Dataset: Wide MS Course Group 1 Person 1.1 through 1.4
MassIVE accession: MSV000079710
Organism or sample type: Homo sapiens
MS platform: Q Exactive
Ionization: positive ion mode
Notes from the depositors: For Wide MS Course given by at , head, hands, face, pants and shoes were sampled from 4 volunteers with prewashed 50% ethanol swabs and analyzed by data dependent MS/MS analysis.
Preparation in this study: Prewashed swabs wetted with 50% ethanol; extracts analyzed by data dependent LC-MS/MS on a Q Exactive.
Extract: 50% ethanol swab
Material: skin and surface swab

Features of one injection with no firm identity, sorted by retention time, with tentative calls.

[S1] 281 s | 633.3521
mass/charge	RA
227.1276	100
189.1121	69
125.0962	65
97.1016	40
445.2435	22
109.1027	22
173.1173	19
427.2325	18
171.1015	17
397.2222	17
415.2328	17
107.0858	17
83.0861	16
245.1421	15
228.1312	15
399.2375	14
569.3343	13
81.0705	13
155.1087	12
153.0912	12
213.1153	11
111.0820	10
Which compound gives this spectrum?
Low-mass fragments fit 173.1173 C9H17O3+, 171.1015 C9H15O3+, 107.0858 C8H11+, 97.1016 C7H13+, 83.0861 C6H11+, 81.0705 C6H9+.

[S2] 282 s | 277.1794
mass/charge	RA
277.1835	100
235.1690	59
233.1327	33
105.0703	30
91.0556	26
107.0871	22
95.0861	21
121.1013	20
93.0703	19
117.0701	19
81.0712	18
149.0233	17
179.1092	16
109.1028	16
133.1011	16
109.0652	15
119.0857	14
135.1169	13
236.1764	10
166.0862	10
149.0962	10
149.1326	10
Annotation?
Precursor loses C2H2O to 235.1690. Low-mass fragments fit 149.1326 C11H17+, 149.0962 C10H13O+, 135.1169 C10H15+, 133.1011 C10H13+, 119.0857 C9H11+, 117.0701 C9H9+, 109.0652 C7H9O+, 105.0703 C8H9+, 95.0861 C7H11+, 93.0703 C7H9+.

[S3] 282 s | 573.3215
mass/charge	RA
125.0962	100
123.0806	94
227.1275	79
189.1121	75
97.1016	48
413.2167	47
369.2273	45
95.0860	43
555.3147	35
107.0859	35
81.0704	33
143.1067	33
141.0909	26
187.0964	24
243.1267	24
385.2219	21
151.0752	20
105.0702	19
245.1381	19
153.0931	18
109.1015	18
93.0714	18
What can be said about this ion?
Low-mass fragments fit 143.1067 C8H15O2+, 141.0909 C8H13O2+, 109.1015 C8H13+, 107.0859 C8H11+, 105.0702 C8H9+, 97.1016 C7H13+, 95.0860 C7H11+, 81.0704 C6H9+.
